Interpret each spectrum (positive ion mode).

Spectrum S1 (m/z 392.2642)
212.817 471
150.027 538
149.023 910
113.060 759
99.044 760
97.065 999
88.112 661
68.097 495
Tentative composition C19H38NO7+. Estimated probability 0.51. The spectrum may be mixed. It comes off at 3.1 min. Energy setting: 30.

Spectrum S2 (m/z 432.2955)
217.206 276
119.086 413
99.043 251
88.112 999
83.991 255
Tentative composition C22H42NO7+. This scan alone may not settle the call. Estimated probability 0.71. The spectrum may be mixed. It comes off at 3.1 min. Energy setting: 30.

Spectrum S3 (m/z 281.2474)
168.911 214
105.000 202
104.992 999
Tentative composition C18H33O2+. This scan alone may not settle the call. Much of the strong signal is not assigned to this ion. The spectrum may be mixed. It comes off at 3.1 min. Energy setting: 30.

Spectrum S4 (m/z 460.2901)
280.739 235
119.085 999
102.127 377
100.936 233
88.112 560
Low-mass fragments fit 119.085 C9H11+, 88.112 C5H14N+. The spectrum may be mixed. It comes off at 3.1 min. Energy setting: 30.

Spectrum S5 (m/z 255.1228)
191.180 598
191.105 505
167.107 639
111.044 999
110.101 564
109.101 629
The ion is C13H19O5+. This scan alone may not settle the call. Estimated probability 0.91. The spectrum may be mixed. It comes off at 3.1 min. Energy setting: 30.

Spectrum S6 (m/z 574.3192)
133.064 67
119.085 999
Low-mass fragments fit 119.085 C9H11+. It comes off at 3.1 min. Energy setting: 30.

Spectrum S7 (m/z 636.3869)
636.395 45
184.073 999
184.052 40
Tentative composition C31H59NO10P+. Estimated probability 0.66. It comes off at 3.1 min. Energy setting: 30.

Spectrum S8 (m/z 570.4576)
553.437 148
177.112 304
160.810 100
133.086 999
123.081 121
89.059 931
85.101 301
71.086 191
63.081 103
[M+NH4]+ of C29H60O9; a weak lead is CCCCCCCCCCCCCOCCOCCOCCOCCOCCOCCOCCOCCO or something close to it. Likely class: Organooxygen compounds. Estimated probability 0.52. It comes off at 3.1 min. Energy setting: 30.
Possible structures for C29H60O9 [M+NH4]+ (probability): 0.52 CCCCCCCCCCCCCOCCOCCOCCOCCOCCOCCOCCOCCO; 0.05 CC(C)CCCCCCCCCCOCCOCCOCCOCCOCCOCCOCCOCCO; 0.04 CCCCCCCCCCCC(C)OCCOCCOCCOCCOCCOCCOCCOCCO; 0.39 not listed

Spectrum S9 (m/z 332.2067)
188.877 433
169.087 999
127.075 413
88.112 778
Tentative composition C16H30NO6+. This ion alone may not settle the call. It comes off at 3.1 min. Energy setting: 30.

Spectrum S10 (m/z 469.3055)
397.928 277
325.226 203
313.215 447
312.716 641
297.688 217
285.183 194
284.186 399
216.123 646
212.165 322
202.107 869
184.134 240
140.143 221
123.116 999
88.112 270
Low-mass fragments fit 140.143 C9H18N+, 123.116 C9H15+, 88.112 C5H14N+. The spectrum may be mixed. It comes off at 3.1 min. Energy setting: 30.

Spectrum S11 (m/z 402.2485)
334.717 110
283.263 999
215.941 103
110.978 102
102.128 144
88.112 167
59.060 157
Tentative composition C20H36NO7+. This ion alone may not settle the call. Estimated probability 0.56. The spectrum may be mixed. It comes off at 3.1 min. Energy setting: 30.

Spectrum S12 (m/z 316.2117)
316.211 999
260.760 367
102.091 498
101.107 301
Tentative composition C16H30NO5+. This scan alone may not settle the call. The spectrum may be mixed. It comes off at 3.1 min. Energy setting: 30.

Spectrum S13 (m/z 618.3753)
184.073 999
Tentative composition C31H57NO9P+. It comes off at 3.1 min. Energy setting: 30.

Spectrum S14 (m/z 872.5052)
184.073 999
Tentative composition C46H76NNaO11P+. This ion alone may not settle the call. Estimated probability 0.55. It comes off at 3.1 min. Energy setting: 30.

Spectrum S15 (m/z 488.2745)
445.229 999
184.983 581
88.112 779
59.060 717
The ion is C22H44NNaO7P+. This scan alone may not settle the call. The spectrum may be mixed. It comes off at 3.1 min. Energy setting: 30.

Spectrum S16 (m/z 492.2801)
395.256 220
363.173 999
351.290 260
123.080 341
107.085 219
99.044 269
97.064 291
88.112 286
Low-mass fragments fit 123.080 C8H11O+, 97.064 C6H9O+, 88.112 C5H14N+. The spectrum may be mixed. It comes off at 3.1 min. Energy setting: 30.

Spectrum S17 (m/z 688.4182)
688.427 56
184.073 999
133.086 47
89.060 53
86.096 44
Likely formula C35H62NO10P ([M+H]+, ion C35H63NO10P+). Estimated probability 0.86. It comes off at 3.1 min. Energy setting: 30.

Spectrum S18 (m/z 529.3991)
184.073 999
Ranked ion formulas (unconfirmed): C32H53N2O4+ (76% of fragment height). It comes off at 3.1 min. Energy setting: 30.

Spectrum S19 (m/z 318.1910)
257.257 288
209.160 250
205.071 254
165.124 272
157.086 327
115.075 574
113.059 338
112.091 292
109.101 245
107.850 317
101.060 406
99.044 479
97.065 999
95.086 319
Likely formula C15H24O6 ([M+NH4]+, ion C15H28NO6+). This scan alone may not settle the call. Estimated probability 0.87. It comes off at 3.1 min. Energy setting: 30.

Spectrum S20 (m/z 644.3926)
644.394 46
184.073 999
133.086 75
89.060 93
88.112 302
Low-mass fragments fit 133.086 C6H13O3+, 89.060 C4H9O2+, 88.112 C5H14N+. It comes off at 3.1 min. Energy setting: 30.

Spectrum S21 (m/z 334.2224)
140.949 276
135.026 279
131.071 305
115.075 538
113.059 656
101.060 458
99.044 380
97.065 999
Likely formula C16H28O6 ([M+NH4]+, ion C16H32NO6+). Estimated probability 0.74. The spectrum may be mixed. It comes off at 3.1 min. Energy setting: 30.

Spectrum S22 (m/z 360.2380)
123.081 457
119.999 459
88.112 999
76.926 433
Tentative composition C18H34NO6+. This scan alone may not settle the call. The spectrum may be mixed. It comes off at 3.1 min. Energy setting: 30.

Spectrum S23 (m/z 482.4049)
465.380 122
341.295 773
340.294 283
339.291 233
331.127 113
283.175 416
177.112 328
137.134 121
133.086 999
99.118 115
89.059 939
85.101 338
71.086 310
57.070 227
[M+NH4]+ of C25H52O7; a weak lead is CCCCCCCCCCCCCOCCOCCOCCOCCOCCOCCO or something close to it. Estimated probability 0.51. It comes off at 3.1 min. Energy setting: 30.
Possible structures for C25H52O7 [M+NH4]+ (probability): 0.30 CCCCCCCCCCCCCOCCOCCOCCOCCOCCOCCO; 0.07 CCCCCCCCCCCC(C)OCCOCCOCCOCCOCCOCCO (in silico); 0.63 not listed

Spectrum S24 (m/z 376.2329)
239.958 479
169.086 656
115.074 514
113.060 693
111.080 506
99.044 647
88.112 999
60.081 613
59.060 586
Tentative composition C18H34NO7+. This scan alone may not settle the call. Estimated probability 0.88. It comes off at 3.1 min. Energy setting: 30.

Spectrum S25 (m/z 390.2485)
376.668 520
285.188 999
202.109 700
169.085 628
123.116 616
Tentative composition C19H36NO7+. This scan alone may not settle the call. It comes off at 3.1 min. Energy setting: 30.

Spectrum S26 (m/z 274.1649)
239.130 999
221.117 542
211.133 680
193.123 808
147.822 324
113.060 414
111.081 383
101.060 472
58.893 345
Likely formula C13H20O5 ([M+NH4]+, ion C13H24NO5+). Estimated probability 0.96. It comes off at 3.1 min. Energy setting: 30.

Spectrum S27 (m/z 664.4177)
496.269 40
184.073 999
Tentative composition C33H63NO10P+. This ion alone may not settle the call. Estimated probability 0.59. It comes off at 3.1 min. Energy setting: 30.

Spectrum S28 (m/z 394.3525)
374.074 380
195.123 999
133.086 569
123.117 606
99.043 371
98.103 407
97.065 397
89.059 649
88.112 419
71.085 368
Tentative composition C21H48NO5+. Estimated probability 0.57. The spectrum may be mixed. It comes off at 3.1 min. Energy setting: 30.

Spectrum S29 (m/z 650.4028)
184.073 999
Tentative composition C32H61NO10P+. Likely class: Glycerophospholipids. Estimated probability 0.72. It comes off at 3.1 min. Energy setting: 30.

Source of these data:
MS platform: Thermo Orbitrap ID-X Tribrid
Run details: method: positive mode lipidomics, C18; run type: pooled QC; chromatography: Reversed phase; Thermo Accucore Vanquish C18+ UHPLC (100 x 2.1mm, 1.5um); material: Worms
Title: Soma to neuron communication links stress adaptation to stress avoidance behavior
